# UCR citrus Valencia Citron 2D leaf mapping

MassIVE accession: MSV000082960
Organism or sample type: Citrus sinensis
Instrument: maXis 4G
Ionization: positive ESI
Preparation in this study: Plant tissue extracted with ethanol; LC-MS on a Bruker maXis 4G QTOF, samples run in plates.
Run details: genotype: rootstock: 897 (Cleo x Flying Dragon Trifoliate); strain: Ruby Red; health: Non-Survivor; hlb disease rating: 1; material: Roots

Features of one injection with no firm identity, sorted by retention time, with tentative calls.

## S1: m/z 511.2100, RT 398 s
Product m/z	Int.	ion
265.0818	6.5	C15H14NaO3+
267.1002	100.0
268.1013	12.2
285.1079	25.8	C15H18NaO4+
286.1146	3.7
Annotation: Best ion formula, uncertain: C30H32NaO6+.

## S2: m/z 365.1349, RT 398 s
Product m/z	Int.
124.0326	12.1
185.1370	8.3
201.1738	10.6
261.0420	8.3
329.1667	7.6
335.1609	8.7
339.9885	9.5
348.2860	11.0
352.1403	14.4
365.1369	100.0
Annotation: The ion is C20H22NaO5+. Another ion of the same compound would help confirm this.

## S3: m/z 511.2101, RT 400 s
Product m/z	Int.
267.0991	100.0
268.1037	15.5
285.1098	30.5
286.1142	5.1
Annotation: Best ion formula, uncertain: C30H32NaO6+.

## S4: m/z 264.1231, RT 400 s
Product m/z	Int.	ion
85.0637	3.3
113.0579	24.8
133.0557	3.1
134.0589	100.0	C8H8NO+
135.0660	11.5	C5H11O4+
151.0646	8.5
193.0550	4.2
214.0960	3.4
241.1134	4.0
264.1217	21.7	precursor
Annotation: Likely formula C14H17NO4 ([M+H]+, ion C14H18NO4+). A better scan would help confirm this.

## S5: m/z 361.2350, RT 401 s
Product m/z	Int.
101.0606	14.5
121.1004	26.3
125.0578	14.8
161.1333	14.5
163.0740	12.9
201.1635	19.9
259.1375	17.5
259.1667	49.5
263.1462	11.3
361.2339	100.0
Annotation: The ion is C20H34NaO4+. A better scan would help confirm this.

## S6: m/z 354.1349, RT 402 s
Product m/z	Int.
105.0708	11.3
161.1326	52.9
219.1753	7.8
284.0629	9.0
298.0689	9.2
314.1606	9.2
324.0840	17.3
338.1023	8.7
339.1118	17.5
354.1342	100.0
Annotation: Best ion formula, uncertain: C20H20NO5+. A better scan would help confirm this.

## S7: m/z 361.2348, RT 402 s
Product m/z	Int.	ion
81.0313	18.5	C3H6NaO+
101.0590	8.8	C5H9O2+
119.0854	9.8	C9H11+
125.0564	18.1	C5H10NaO2+
161.1323	22.0	C12H17+
195.0471	8.8
259.1697	54.2	C17H23O2+
260.1701	15.3
294.1423	8.8
361.2346	100.0	precursor
Annotation: Likely formula C20H34O4 ([M+Na]+, ion C20H34NaO4+). Likely class: Prenol lipids. A better scan would help confirm this.

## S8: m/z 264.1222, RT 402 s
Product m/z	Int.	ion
114.0710	14.2
134.0595	100.0	C8H8NO+
151.0531	9.6	C12H7+
155.0511	9.6
186.0880	10.4
216.9780	9.2
236.1306	12.3
237.0295	7.7
245.1134	11.2
246.1001	8.1
Annotation: Likely formula C14H17NO4 ([M+H]+, ion C14H18NO4+). Likely class: Benzene and substituted derivatives. A better scan would help confirm this.
